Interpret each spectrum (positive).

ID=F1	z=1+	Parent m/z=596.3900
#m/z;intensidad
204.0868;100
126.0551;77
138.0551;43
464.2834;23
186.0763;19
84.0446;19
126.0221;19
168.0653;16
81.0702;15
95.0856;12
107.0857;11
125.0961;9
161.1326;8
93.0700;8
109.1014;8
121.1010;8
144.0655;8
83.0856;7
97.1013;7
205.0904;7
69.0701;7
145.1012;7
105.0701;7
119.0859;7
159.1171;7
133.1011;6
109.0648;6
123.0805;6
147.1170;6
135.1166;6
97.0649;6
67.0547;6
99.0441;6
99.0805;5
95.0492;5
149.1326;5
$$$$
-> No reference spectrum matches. Tentative formulas, best first: C29H59NO9P+ (score 0.29, explains 97%). Low-mass fragments fit 161.1326 C12H17+, 159.1171 C12H15+, 149.1326 C11H17+, 147.1170 C11H15+, 145.1012 C11H13+, 144.0655 C6H10NO3+, 135.1166 C10H15+, 133.1011 C10H13+, 121.1010 C9H13+, 119.0859 C9H11+, 109.1014 C8H13+, 107.0857 C8H11+, 105.0701 C8H9+, 97.1013 C7H13+, 95.0856 C7H11+, 93.0700 C7H9+, 84.0446 C4H6NO+, 83.0856 C6H11+, 81.0702 C6H9+, 69.0701 C5H9+, 67.0547 C5H7+. It comes off at 189 s.

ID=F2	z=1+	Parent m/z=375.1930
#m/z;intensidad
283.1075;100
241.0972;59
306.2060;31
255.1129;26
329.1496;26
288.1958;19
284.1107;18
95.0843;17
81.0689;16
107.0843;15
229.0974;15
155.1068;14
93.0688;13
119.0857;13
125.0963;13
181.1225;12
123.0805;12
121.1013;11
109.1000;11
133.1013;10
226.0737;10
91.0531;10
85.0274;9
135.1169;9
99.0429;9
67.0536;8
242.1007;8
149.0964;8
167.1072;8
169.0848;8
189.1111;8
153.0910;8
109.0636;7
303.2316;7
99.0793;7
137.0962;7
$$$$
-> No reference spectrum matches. No confident formula. Losses from the precursor: C2H6O to 329.1496. Low-mass fragments fit 135.1169 C10H15+, 133.1013 C10H13+, 121.1013 C9H13+, 119.0857 C9H11+, 67.0536 C5H7+. It comes off at 190 s.

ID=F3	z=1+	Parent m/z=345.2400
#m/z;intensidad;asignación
85.0285;100;C4H5O2+
95.0856;53;C7H11+
149.0599;52;C9H9O2+
179.0705;50;
93.0699;46;C7H9+
135.0441;45;C8H7O2+
81.0701;42;C6H9+
89.0598;42;
125.0962;41;C8H13O+
291.1946;41;
107.0856;38;C8H11+
135.1167;38;C10H15+
67.0546;33;C5H7+
121.1013;33;C9H13+
109.1012;33;C8H13+
293.2105;32;
83.0857;32;C6H11+
71.0859;28;C5H11+
99.0804;27;C6H11O+
133.0860;27;
123.0804;27;C8H11O+
119.0855;24;C9H11+
133.1011;23;C10H13+
345.2401;23;C20H34NaO3+ precursor
189.1119;23;
149.0961;23;C10H13O+
69.0703;22;C5H9+
86.0319;22;
131.0854;22;C10H11+
97.1012;22;C7H13+
105.0700;22;C8H9+
79.0545;21;C6H7+
95.0492;20;C6H7O+
85.0650;20;C5H9O+
99.0441;20;C5H7O2+
167.1068;20;C10H15O2+
$$$$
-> Ion formula probably C20H34NaO3+. (p = 0.82). It comes off at 201 s.

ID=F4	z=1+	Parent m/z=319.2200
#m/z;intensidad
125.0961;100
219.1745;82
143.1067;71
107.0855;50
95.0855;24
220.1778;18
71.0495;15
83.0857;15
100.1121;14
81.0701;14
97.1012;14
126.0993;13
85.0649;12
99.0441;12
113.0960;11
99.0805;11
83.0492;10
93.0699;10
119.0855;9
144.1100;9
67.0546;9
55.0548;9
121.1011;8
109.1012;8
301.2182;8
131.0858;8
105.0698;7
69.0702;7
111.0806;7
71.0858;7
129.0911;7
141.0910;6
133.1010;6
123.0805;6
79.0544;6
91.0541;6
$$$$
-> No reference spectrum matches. No confident formula. Low-mass fragments fit 133.1010 C10H13+, 131.0858 C10H11+, 121.1011 C9H13+, 119.0855 C9H11+, 109.1012 C8H13+, 107.0855 C8H11+, 105.0698 C8H9+, 100.1121 C6H14N+, 97.1012 C7H13+, 95.0855 C7H11+, 93.0699 C7H9+, 91.0541 C7H7+, 83.0857 C6H11+, 81.0701 C6H9+, 79.0544 C6H7+, 71.0858 C5H11+, 69.0702 C5H9+, 67.0546 C5H7+, 55.0548 C4H7+. It comes off at 203 s.

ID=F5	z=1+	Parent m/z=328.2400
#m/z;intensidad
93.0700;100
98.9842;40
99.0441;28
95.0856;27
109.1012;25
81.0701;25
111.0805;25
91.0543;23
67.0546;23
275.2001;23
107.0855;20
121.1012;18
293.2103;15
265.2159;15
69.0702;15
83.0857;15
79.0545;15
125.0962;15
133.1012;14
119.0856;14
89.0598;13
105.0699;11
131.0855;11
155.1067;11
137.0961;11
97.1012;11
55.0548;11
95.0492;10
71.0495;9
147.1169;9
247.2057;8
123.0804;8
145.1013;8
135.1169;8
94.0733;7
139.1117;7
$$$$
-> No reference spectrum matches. No confident formula. Low-mass fragments fit 147.1169 C11H15+, 145.1013 C11H13+, 135.1169 C10H15+, 133.1012 C10H13+, 131.0855 C10H11+, 121.1012 C9H13+, 119.0856 C9H11+, 109.1012 C8H13+, 107.0855 C8H11+, 105.0699 C8H9+, 97.1012 C7H13+, 95.0856 C7H11+, 93.0700 C7H9+, 91.0543 C7H7+, 89.0598 C4H9O2+, 83.0857 C6H11+, 81.0701 C6H9+, 79.0545 C6H7+, 69.0702 C5H9+, 67.0546 C5H7+, 55.0548 C4H7+. It comes off at 211 s.

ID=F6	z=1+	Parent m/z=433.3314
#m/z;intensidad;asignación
97.0649;100;C6H9O+
125.0962;97;C8H13O+
109.1012;83;C8H13+
217.1432;75;C11H21O4+
95.0856;68;C7H11+
97.1012;66;C7H13+
399.2373;65;
107.0855;63;C8H11+
433.3313;60;C27H45O4+ precursor
81.0701;54;C6H9+
119.0855;50;C9H11+
177.1274;48;C12H17O+
89.0598;48;
189.1120;46;C9H17O4+
133.1011;40;C10H13+
397.3106;38;C27H41O2+
93.0699;36;C7H9+
121.1013;35;C9H13+
83.0856;34;C6H11+
133.0859;34;
135.0805;34;C9H11O+
67.0546;34;C5H7+
227.1269;33;C12H19O4+
155.1068;33;C9H15O2+
69.0702;33;C5H9+
137.0960;30;C9H13O+
149.0599;29;C9H9O2+
109.0648;29;C7H9O+
149.0960;27;C10H13O+
325.2004;27;
151.1119;25;C10H15O+
99.0804;24;C6H11O+
55.0547;24;C4H7+
127.1117;24;C8H15O+
163.1115;23;C11H15O+
153.0910;23;C9H13O2+
$$$$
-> Ion formula probably C27H45O4+. (p = 0.86). It comes off at 213 s.
Possible structures for C27H44O4 [M+H]+ (probability): 8% Calcitetrol, C=C1C(=CC=C2CCCC3(C)C2CCC3C(C)CCC(O)C(C)(C)O)CC(O)CC1O; 4% 3beta,4beta-dihydroxycholest-5-en-26-oate, CC(CCCC(C)C1CCC2C3CC=C4C(O)C(O)CCC4(C)C3CCC12C)C(=O)O; 88% not listed

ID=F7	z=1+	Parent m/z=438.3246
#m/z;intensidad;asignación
438.3229;100;C25H44NO5+ precursor
95.0856;55;C7H11+
81.0701;47;C6H9+
109.1011;37;C8H13+
93.0699;33;C7H9+
67.0546;31;C5H7+
107.0855;30;C8H11+
121.1012;29;C9H13+
133.1012;28;C10H13+
119.0856;26;C9H11+
85.0286;25;C4H5O2+
83.0858;24;C6H11+
69.0702;24;C5H9+
91.0543;22;C7H7+
60.0813;22;C3H10N+
71.0494;21;C4H7O+
135.1171;21;C10H15+
125.0963;20;C8H13O+
147.1168;19;C11H15+
105.0699;18;C8H9+
109.0649;17;C7H9O+
140.0680;16;
79.0545;16;C6H7+
97.0649;16;C6H9O+
111.0806;16;C7H11O+
123.0805;15;C8H11O+
151.1117;15;C10H15O+
99.0805;15;C6H11O+
55.0548;15;C4H7+
71.0859;15;C5H11+
97.1013;15;C7H13+
123.1170;14;C9H15+
57.0704;14;C4H9+
95.0493;14;C6H7O+
85.0652;13;C5H9O+
161.1322;13;C12H17+
$$$$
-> A weak lead: CAR 18:3;O, C25H43NO5, [M+H]+. (p = 0.59). It comes off at 224 s.

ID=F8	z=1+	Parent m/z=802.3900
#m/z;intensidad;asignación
95.0492;100;C6H7O+
305.1902;43;C22H25O+
365.2115;31;C24H29O3+
91.0543;25;C7H7+
93.0699;22;C7H9+
117.0700;20;C9H9+
145.1012;20;C11H13+
105.0697;19;C8H9+
143.0854;19;C11H11+
131.0855;18;C10H11+
129.0699;16;C10H9+
169.1013;16;C13H13+
155.0852;16;C12H11+
67.0546;15;C5H7+
81.0701;15;C6H9+
181.1014;15;C14H13+
119.0856;15;C9H11+
79.0546;14;C6H7+
167.0857;14;C13H11+
157.1018;13;C12H13+
95.0857;13;C7H11+
247.1492;12;C19H19+
183.1169;12;C14H15+
207.1166;11;C16H15+
195.1170;10;C15H15+
219.1170;10;C17H15+
221.1326;10;C17H17+
125.0961;10;C8H13O+
121.0647;10;C8H9O+
107.0854;10;C8H11+
287.1791;9;C22H23+
141.0696;9;C11H9+
306.1926;9;
161.0963;9;C11H13O+
133.1009;9;C10H13+
135.0802;8;C9H11O+
$$$$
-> Ion formula probably C38H60NO17+. (p = 0.59). It comes off at 224 s.

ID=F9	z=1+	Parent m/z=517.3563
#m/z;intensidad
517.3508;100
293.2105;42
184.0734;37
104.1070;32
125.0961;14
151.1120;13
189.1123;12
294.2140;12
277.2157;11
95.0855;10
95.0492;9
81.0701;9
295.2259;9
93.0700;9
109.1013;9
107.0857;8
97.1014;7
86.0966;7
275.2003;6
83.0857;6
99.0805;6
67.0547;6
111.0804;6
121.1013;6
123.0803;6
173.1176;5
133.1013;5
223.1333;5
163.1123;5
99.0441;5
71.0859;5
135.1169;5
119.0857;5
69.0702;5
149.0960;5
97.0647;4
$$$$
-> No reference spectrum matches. No confident formula. Low-mass fragments fit 163.1123 C11H15O+, 135.1169 C10H15+, 133.1013 C10H13+, 121.1013 C9H13+, 119.0857 C9H11+, 109.1013 C8H13+, 107.0857 C8H11+, 104.1070 C5H14NO+, 97.1014 C7H13+, 95.0855 C7H11+, 93.0700 C7H9+, 86.0966 C5H12N+, 83.0857 C6H11+, 81.0701 C6H9+, 71.0859 C5H11+, 69.0702 C5H9+, 67.0547 C5H7+. It comes off at 225 s.

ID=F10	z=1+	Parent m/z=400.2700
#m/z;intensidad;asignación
133.0608;100;
187.0238;28;C7H7O6+
141.0183;24;C6H5O4+
87.0554;21;
95.0856;18;C7H11+
169.0131;17;C7H5O5+
81.0701;16;C6H9+
149.0598;15;C9H9O2+
159.0290;15;C6H7O5+
197.0120;14;
109.1012;14;C8H13+
127.1117;14;C8H15O+
383.3313;13;
93.0699;13;C7H9+
215.0193;11;
57.0704;10;C4H9+
121.1011;10;C9H13+
107.0856;10;C8H11+
135.1168;9;C10H15+
119.0855;9;C9H11+
73.0287;9;C3H5O2+
365.3189;9;
67.0546;8;C5H7+
123.0077;8;
69.0703;7;C5H9+
147.1171;7;C11H15+
133.1008;7;C10H13+
173.0555;7;
89.0599;6;
105.0336;6;C7H5O+
97.1011;6;C7H13+
149.1327;6;C11H17+
83.0858;6;C6H11+
91.0543;6;C7H7+
71.0858;6;C5H11+
125.0964;6;C8H13O+
$$$$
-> Ion formula probably C21H38NO6+. A better scan would help confirm this. (p = 0.72). It comes off at 230 s.

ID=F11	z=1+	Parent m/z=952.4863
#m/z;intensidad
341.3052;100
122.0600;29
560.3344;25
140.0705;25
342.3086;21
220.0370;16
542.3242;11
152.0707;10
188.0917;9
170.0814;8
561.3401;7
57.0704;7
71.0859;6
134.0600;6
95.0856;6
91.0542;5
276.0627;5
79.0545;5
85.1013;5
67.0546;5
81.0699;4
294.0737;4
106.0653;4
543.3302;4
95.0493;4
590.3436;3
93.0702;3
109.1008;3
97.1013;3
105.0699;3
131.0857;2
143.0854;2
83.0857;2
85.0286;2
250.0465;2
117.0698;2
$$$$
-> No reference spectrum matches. No confident formula. Low-mass fragments fit 95.0856 C7H11+, 91.0542 C7H7+, 85.1013 C6H13+, 79.0545 C6H7+, 71.0859 C5H11+, 67.0546 C5H7+, 57.0704 C4H9+. It comes off at 247 s.

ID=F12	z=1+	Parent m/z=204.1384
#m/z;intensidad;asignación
204.1384;100;C13H18NO+ precursor
83.0493;22;C5H7O+
126.0548;4;
148.0758;4;C9H10NO+
138.0549;4;
121.1012;3;C9H13+
189.1151;2;C12H15NO+•
135.1167;2;C10H15+
113.9635;2;
145.1013;2;C11H13+
84.0447;1;C4H6NO+
187.1489;1;
119.0854;1;C9H11+
81.0700;1;C6H9+
95.0855;1;C7H11+
107.0855;1;C8H11+
55.0547;1;C4H7+
84.0526;1;
144.0654;1;
159.1169;1;C12H15+
91.0543;1;C7H7+
123.1171;1;C9H15+
93.0700;1;C7H9+
109.1012;1;C8H13+
79.0543;1;C6H7+
161.1325;1;C12H17+
123.0804;1;
67.0546;1;
188.1068;1;
131.9741;1;
73.0286;1;
131.0853;1;
69.0702;1;
105.0699;1;
$$$$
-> C13H18NO+; most likely C13H17NO as [M+H]+. No structure assigned. (p = 0.83). It comes off at 248 s.

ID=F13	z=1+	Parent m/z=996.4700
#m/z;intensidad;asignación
166.0500;100;C8H8NO3+
196.0604;37;C9H10NO4+
341.3054;28;C21H41O3+
120.0444;24;C7H6NO+
214.0709;13;C9H12NO5+
150.0550;9;C8H8NO2+
184.0605;7;C8H10NO4+
232.0817;7;
122.0600;6;C7H8NO+
167.0534;6;
342.3086;6;
88.0394;4;C3H6NO2+
604.3230;4;
178.0497;4;
152.0707;4;
93.0334;3;
197.0640;3;
106.0501;2;
95.0492;2;
71.0859;2;
$$$$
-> Ion formula probably C52H66N7O13+. (p = 0.57). It comes off at 249 s.

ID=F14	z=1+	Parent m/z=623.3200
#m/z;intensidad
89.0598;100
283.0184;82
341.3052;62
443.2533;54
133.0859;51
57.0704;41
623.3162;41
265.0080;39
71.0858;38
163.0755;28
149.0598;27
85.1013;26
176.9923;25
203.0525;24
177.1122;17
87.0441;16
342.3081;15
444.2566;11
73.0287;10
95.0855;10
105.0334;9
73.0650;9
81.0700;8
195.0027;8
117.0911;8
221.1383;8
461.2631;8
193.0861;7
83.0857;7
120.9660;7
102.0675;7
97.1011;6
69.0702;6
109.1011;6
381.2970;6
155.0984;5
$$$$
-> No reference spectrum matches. No confident formula. Low-mass fragments fit 109.1011 C8H13+, 97.1011 C7H13+, 95.0855 C7H11+, 89.0598 C4H9O2+, 87.0441 C4H7O2+, 85.1013 C6H13+, 83.0857 C6H11+, 81.0700 C6H9+, 73.0287 C3H5O2+, 71.0858 C5H11+, 69.0702 C5H9+, 57.0704 C4H9+. It comes off at 272 s.

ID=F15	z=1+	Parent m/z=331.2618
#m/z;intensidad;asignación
149.0598;100;C9H9O2+
331.2626;32;C22H35O2+ precursor
91.0543;27;C7H7+
105.0699;22;C8H9+
119.0855;16;C9H11+
133.1012;12;C10H13+
131.0855;12;C10H11+
81.0701;12;C6H9+
67.0546;11;C5H7+
95.0856;11;C7H11+
93.0699;8;C7H9+
105.0336;8;C7H5O+
69.0702;7;C5H9+
175.1481;7;C13H19+
145.1012;7;C11H13+
240.2685;6;
107.0856;5;C8H11+
147.1169;5;C11H15+
83.0857;5;C6H11+
121.1011;5;C9H13+
109.1012;5;C8H13+
203.1796;5;C15H23+
79.0544;5;C6H7+
117.0700;5;C9H9+
161.1326;4;
189.1639;4;
215.1794;4;
58.0656;3;
159.1166;3;
55.0548;3;
135.1166;3;
183.1169;3;
57.0704;3;
211.1483;3;
261.1847;3;
129.0699;3;
$$$$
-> Ion formula probably C22H35O2+. (p = 0.86). It comes off at 274 s.

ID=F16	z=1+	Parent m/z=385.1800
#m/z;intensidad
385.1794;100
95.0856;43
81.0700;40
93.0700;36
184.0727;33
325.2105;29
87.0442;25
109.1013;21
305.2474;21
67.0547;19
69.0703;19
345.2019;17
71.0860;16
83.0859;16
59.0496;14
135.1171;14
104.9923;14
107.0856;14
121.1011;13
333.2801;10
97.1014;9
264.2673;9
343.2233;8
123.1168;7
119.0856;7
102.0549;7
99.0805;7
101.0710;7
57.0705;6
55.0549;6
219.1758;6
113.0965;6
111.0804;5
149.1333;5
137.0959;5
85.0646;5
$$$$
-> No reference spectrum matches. No confident formula. Low-mass fragments fit 149.1333 C11H17+, 135.1171 C10H15+, 123.1168 C9H15+, 121.1011 C9H13+, 119.0856 C9H11+, 109.1013 C8H13+, 107.0856 C8H11+, 102.0549 C4H8NO2+, 101.0710 C4H9N2O+, 97.1014 C7H13+, 95.0856 C7H11+, 93.0700 C7H9+, 87.0442 C4H7O2+, 83.0859 C6H11+, 81.0700 C6H9+, 71.0860 C5H11+, 69.0703 C5H9+, 67.0547 C5H7+, 59.0496 C3H7O+, 57.0705 C4H9+, 55.0549 C4H7+. It comes off at 294 s.

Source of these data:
Species: Homo sapiens
MS platform: Q Exactive
Time: day 8
Extract: ethanol-water (9:1)
Method: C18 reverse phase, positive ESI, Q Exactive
Material: feces
